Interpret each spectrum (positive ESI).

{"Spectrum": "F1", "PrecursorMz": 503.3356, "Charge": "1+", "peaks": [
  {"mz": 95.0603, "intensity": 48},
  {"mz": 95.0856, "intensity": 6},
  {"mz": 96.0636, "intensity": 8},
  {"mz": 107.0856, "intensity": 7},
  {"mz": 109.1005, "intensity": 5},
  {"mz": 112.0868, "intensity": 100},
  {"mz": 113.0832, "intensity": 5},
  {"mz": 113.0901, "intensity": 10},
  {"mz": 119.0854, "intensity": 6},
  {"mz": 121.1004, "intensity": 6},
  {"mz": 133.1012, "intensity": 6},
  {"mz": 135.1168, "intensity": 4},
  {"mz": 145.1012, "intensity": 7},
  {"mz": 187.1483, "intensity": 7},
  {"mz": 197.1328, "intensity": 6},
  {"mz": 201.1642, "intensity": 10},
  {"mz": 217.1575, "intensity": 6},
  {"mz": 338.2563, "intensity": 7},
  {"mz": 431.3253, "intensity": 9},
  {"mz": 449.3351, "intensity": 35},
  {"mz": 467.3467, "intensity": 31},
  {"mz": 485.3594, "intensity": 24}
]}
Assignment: Best ion formula, uncertain: C30H47O6+. A better scan would help confirm this. Observed at 4.1 min.

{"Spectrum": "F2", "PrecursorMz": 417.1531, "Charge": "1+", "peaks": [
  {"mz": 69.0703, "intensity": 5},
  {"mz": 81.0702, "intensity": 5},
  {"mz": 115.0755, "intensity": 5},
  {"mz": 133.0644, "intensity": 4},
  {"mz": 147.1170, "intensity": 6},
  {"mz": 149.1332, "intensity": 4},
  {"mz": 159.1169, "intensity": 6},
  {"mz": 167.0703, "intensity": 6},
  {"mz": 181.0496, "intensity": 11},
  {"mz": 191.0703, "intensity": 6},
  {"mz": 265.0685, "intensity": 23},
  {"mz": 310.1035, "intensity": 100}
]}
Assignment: Low-mass fragments fit 167.0703 C9H11O3+, 159.1169 C12H15+, 147.1170 C11H15+, 81.0702 C6H9+. No formula scored well. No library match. Observed at 4.2 min.

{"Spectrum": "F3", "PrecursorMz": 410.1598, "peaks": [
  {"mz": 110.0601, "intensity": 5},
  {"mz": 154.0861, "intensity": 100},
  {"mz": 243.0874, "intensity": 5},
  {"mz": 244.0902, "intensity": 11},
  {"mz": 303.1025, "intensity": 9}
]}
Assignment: Best ion formula, uncertain: C23H24NO6+. Observed at 4.2 min.
Candidates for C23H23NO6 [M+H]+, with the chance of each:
- COc1cc(NC(=O)COc2cc(C)cc3oc(=O)c4c(c23)CCC4)cc(OC)c1 0.38
- COc1ccc(NC(=O)COc2cc(C)cc3oc(=O)c4c(c23)CCC4)c(OC)c1 0.07
- not listed 0.55
Peaks:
- 154.0861: C8H12NO2+
- 110.0601: C6H8NO+

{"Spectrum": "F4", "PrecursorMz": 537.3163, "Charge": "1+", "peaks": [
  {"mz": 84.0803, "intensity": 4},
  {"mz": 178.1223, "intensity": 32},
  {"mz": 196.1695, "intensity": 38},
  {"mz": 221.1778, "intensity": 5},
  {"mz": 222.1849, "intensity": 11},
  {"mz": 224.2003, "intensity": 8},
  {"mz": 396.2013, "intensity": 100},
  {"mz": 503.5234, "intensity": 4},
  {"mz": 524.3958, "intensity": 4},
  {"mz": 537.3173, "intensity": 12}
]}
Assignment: Formula candidates: C28H45N2O8+ (75% of fragment height). Assuming C28H45N2O8+: peaks explained: 396.2013 C20H30NO7+, 224.2003 C14H26NO+, 222.1849 C14H24NO+, 196.1695 C12H22NO+, 178.1223 C11H16NO+, 84.0803 C5H10N+. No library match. Observed at 4.3 min.

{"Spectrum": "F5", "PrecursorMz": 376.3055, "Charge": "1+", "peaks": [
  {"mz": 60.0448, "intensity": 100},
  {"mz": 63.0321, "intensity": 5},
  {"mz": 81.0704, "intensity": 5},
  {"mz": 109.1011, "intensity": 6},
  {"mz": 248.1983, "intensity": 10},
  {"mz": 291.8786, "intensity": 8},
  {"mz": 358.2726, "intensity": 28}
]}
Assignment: Best ion formula, uncertain: C20H42NO5+. Observed at 4.7 min.
Candidates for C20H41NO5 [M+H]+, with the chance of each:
- N-acetyl-3,5,11,18-tetrahydroxyoctadecyl-2-amine, CC(=O)NC(C)C(O)CC(O)CCCCCC(O)CCCCCCCO 0.09
- (2-amino-3,4-dihydroxyoctadecyl) 2-hydroxyacetate, CCCCCCCCCCCCCCC(O)C(O)C(N)COC(=O)CO 0.04
- N-(2,4,10,17-tetrahydroxyoctadecan-2-yl)acetamide, CC(=O)NC(C)(O)CC(O)CCCCCC(O)CCCCCCC(C)O 0.04
- not listed 0.83
Peaks:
- 109.1011: C8H13+
- 81.0704: C6H9+
- 60.0448: C2H6NO+

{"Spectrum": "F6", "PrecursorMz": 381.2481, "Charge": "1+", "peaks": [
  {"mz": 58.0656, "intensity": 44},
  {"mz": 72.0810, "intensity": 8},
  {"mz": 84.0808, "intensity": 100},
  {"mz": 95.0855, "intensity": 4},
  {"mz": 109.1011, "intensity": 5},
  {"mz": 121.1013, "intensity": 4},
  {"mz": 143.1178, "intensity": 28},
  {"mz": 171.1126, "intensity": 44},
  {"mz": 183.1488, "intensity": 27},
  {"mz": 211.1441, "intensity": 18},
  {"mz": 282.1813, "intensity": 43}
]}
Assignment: Low-mass fragments fit 171.1126 C8H15N2O2+, 143.1178 C7H15N2O+, 109.1011 C8H13+, 84.0808 C5H10N+, 72.0810 C4H10N+, 58.0656 C3H8N+. Often a marker: 84.0808 (lysine or pipecolate immonium); isomers are possible. No formula scored well. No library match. Observed at 5.0 min.

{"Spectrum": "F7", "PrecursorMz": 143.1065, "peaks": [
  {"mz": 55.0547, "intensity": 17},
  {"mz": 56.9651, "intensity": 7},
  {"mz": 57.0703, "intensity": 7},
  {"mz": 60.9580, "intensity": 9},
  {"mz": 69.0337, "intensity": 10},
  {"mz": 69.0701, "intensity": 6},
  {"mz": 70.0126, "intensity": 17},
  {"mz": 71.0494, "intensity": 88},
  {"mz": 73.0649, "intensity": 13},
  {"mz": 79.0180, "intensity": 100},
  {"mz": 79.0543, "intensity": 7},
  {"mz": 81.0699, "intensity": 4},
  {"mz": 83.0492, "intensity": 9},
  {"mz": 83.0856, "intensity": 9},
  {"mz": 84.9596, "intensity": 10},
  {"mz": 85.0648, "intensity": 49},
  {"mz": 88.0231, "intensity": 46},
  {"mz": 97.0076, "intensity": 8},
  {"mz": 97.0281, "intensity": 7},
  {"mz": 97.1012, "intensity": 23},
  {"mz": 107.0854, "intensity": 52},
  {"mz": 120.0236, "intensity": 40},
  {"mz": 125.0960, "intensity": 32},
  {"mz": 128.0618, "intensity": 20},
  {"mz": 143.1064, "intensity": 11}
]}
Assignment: Ion C8H15O2+, likely [M+H]+ of C8H14O2; structure open. Observed at 5.4 min.
Peaks:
- 143.1064: C8H15O2+ precursor
- 125.0960: C8H13O+ (loss of H2O)
- 107.0854: C8H11+ (loss of 2 H2O)
- 97.1012: C7H13+ (loss of CH2O2)
- 85.0648: C5H9O+ (loss of C3H6O)
- 83.0856: C6H11+ (loss of C2H4O2)
- 83.0492: C5H7O+ (loss of C3H8O)
- 81.0699: C6H9+ (loss of C2H6O2)
- 79.0543: C6H7+ (loss of C2H8O2)
- 73.0649: C4H9O+ (loss of C4H6O)
- 71.0494: C4H7O+ (loss of C4H8O)
- 69.0701: C5H9+ (loss of C3H6O2)
- 69.0337: C4H5O+ (loss of C4H10O)
- 57.0703: C4H9+ (loss of C4H6O2)
- 55.0547: C4H7+ (loss of C4H8O2)

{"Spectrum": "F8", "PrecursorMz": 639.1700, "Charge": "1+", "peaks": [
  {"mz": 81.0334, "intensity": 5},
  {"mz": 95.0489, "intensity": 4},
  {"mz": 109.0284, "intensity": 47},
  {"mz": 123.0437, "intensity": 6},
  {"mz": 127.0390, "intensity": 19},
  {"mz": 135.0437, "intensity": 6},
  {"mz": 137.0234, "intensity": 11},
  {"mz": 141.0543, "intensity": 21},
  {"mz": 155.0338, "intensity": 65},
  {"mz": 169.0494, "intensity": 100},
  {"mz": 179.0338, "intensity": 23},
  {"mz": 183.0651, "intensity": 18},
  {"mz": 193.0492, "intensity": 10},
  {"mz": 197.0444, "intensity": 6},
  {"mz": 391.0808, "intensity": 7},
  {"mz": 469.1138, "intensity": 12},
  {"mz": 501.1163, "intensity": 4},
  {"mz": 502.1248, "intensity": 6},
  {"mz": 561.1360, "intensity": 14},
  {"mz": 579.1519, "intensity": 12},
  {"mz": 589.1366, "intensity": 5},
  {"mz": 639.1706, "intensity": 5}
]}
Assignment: Ion C32H31O14+, likely [M+H]+ of C32H30O14; structure open. Observed at 5.6 min.
Candidates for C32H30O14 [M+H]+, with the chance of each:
- COC(=O)C12Oc3cc(C)c(-c4c(C)cc5c(c4O)C(=O)C4C(O)=CCC(O)C4(C(=O)OC)O5)c(O)c3C(O)=C1C(=O)CCC2O 0.07
- Rugulotrosin B, COC(=O)C12Oc3cc(C)c(-c4c(C)cc(O)c5c4OC4(C(=O)OC)C(=C(O)CCC4O)C5=O)c(O)c3C(=O)C1=C(O)CCC2O 0.06
- not listed 0.87
Peaks:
- 639.1706: C32H31O14+ precursor
- 501.1163: C28H21O9+ (loss of C4H10O5)
- 469.1138: C24H21O10+ (loss of C8H10O4)
- 391.0808: C22H15O7+
- 197.0444: C9H9O5+
- 193.0492: C10H9O4+
- 183.0651: C9H11O4+
- 179.0338: C9H7O4+
- 169.0494: C8H9O4+
- 155.0338: C7H7O4+
- 141.0543: C7H9O3+
- 137.0234: C7H5O3+
- 135.0437: C8H7O2+
- 127.0390: C6H7O3+
- 123.0437: C7H7O2+
- 109.0284: C6H5O2+
- 95.0489: C6H7O+
- 81.0334: C5H5O+

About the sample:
Source given for the study: environmental samples
MS platform: Q Exactive
Method: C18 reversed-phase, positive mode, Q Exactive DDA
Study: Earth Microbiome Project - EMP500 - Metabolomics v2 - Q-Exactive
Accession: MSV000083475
